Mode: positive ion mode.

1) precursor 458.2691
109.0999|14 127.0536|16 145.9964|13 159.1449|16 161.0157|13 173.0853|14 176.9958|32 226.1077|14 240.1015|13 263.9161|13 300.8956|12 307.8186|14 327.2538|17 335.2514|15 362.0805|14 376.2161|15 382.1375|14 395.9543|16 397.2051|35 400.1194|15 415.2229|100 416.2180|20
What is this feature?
Precursor loses C3H6 to 416.2180. Tentative formulas, best first: C23H41NO6P+ (score 0.18, explains 65%). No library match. Retention time: 523 s.

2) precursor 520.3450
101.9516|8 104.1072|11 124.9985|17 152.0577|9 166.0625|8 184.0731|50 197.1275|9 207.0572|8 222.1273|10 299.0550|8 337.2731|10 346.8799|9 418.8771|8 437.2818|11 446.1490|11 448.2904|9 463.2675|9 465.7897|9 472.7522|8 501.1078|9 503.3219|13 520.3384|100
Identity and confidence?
Ion formula C26H51NO7P+; adduct and structure open. This scan alone may not settle the call. Retention time: 530 s.

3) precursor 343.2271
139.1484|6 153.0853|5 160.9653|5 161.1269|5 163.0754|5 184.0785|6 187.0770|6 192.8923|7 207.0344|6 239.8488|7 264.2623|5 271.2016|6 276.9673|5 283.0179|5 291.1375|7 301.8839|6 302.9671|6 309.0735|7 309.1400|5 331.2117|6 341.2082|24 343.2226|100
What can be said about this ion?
Tentative composition C20H32NaO3+. Another ion of the same compound would help confirm this. Retention time: 540 s.

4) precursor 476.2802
173.0748|9 187.1613|8 195.0013|13(C3H9NaO6P+) 197.9835|8 278.0181|9 313.2722|31(C19H37O3+) 392.1775|13(C15H32NNaO7P+) 396.1563|10 405.1629|25 406.1641|10 407.1544|8 410.6858|9 418.1728|8 428.1749|24 429.1714|8 430.6816|9 433.2285|92(C19H39NaO7P+) 434.2349|11 447.1837|9 467.2004|12 473.2586|9 476.2733|100(precursor)
Which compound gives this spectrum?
Tentatively the lipid LPE 16:0 (C21H44NO7P, [M+Na]+). This scan alone may not settle the call. (p = 0.53). Retention time: 545 s.

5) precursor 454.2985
95.0824|4 216.0592|5 232.9427|4 254.1409|4 282.2781|14(C18H36NO+) 283.2778|8 313.2734|100(C19H37O3+) 314.2753|37 315.2780|6 369.1215|4 393.2437|15(C19H38O6P+) 394.2386|6(C18H37NO6P+) 405.1655|5 407.1563|6 409.2639|6 410.2826|4 414.9720|4 419.6717|5 423.1730|4 436.2821|18(C21H43NO6P+) 437.2839|5 450.9962|4
Which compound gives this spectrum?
Tentatively the lipid LPE 16:0 (C21H44NO7P, [M+H]+). (p = 0.59). Retention time: 547 s.

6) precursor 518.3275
104.1067|13(C5H14NO+) 146.9819|13(C4H4O4P+) 147.9880|2 163.0170|2 181.0212|2 184.0677|2 198.9621|2 311.0078|3 313.2739|15(C19H37O3+) 314.2702|5(C18H36NO3+) 357.8441|2 374.7276|3 436.4084|2 437.3444|3 459.2470|36(C23H40O7P+) 460.2471|8(C22H39NO7P+) 486.2764|2 486.3625|3 488.3088|3(C25H47NO6P+) 515.3066|7 515.8185|3 518.3207|100(precursor)
What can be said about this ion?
Tentatively the lipid LPC 18:3 (C26H48NO7P, [M+H]+). (p = 0.58). Retention time: 549 s.

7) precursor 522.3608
121.1150|10 124.9980|8(C2H6O4P+) 166.0661|8(C12H8N+) 184.0735|100 185.0748|11 186.0874|7(C5H17NO4P+) 313.1946|7 351.2041|7 365.3522|8 379.8650|7 390.4415|7 396.9213|7 422.0157|7 425.4729|7 428.1454|7 434.9088|8 480.3203|8 481.2017|8 505.3377|11 513.0799|8 519.3333|11 522.3536|41(precursor)
Annotation?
Tentative composition C26H53NO7P+. Likely class: Glycerophospholipids. (p = 0.58). Retention time: 555 s.

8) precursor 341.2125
99.0607|9 105.0334|44(C7H5O+) 106.0368|8 154.9451|9 163.0741|100(C10H11O2+) 163.1771|8 164.0820|13 179.9625|10 185.0302|11 189.0420|11 195.9865|9 230.9273|8 234.9186|8 249.1247|8 262.2473|7 268.1229|12 271.9821|7 295.1924|7 301.1305|9 310.1135|10 339.2535|8 341.2080|41(precursor)
What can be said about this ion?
Tentative composition C22H29O3+. (p = 0.81). Retention time: 557 s.

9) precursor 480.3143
98.1083|5 98.9835|6(H4O4P+) 109.1027|7(C8H13+) 142.0248|4(C2H9NO4P+) 155.0103|7(C3H8O5P+) 265.2564|7 270.1406|4 308.2988|13 339.2885|100(C21H39O3+) 340.2923|19 375.1940|5 393.2149|4 419.2537|14(C21H40O6P+) 420.2586|4 444.1086|5 462.2963|28(C23H45NO6P+) 463.3040|16 464.3435|5 472.2506|4 478.2790|4 478.7870|11 480.3079|41(precursor)
Which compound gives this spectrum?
Likely formula C23H46NO7P ([M+H]+, ion C23H47NO7P+). Likely class: Glycerophospholipids. (p = 0.84). Retention time: 559 s.

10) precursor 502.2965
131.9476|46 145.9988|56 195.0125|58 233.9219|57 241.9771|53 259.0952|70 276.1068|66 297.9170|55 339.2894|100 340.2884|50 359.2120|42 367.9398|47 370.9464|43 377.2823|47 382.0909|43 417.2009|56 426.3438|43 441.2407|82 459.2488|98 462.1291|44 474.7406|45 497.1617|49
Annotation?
Tentative composition C23H46NNaO7P+. Another ion of the same compound would help confirm this. Retention time: 560 s.

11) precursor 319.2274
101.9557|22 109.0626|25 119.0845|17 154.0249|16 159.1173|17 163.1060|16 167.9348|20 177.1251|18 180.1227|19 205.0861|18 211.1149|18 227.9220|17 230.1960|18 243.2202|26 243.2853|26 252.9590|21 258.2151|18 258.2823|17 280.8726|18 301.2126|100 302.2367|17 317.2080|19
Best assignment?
Tentative composition C20H31O3+. Retention time: 561 s.

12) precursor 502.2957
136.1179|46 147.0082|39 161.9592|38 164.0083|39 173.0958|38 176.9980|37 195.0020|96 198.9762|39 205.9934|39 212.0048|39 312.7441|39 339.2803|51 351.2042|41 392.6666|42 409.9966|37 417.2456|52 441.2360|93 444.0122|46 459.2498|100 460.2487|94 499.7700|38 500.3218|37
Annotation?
Tentative composition C23H46NNaO7P+. Another ion of the same compound would help confirm this. Retention time: 561 s.

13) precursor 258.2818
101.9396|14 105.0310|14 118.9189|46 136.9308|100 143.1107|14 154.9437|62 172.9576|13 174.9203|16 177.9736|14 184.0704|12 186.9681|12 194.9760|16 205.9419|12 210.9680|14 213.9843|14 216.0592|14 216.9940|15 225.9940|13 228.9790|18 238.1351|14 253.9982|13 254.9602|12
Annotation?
Tentative composition C16H36NO+. This scan alone may not settle the call. Much of the strong signal is not assigned to this ion. Retention time: 562 s.

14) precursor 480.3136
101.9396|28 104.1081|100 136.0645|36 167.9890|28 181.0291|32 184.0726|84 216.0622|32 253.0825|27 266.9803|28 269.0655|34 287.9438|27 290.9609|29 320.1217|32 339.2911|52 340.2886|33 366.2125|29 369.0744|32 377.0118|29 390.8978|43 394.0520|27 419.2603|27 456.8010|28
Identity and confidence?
Tentative composition C23H47NO7P+. This scan alone may not settle the call. Retention time: 566 s.

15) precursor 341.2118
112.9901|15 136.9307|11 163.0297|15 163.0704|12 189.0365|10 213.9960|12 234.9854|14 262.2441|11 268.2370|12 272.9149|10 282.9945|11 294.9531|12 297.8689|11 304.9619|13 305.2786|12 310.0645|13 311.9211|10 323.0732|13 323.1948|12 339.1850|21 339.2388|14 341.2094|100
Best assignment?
Tentative composition C20H30NaO3+. Another ion of the same compound would help confirm this. Much of the strong signal is not assigned to this ion. Retention time: 570 s.

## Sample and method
Sample origin: Fusobacterium periodonticum
Acquired on: maXis
Sample: material: biofilm extract
Project: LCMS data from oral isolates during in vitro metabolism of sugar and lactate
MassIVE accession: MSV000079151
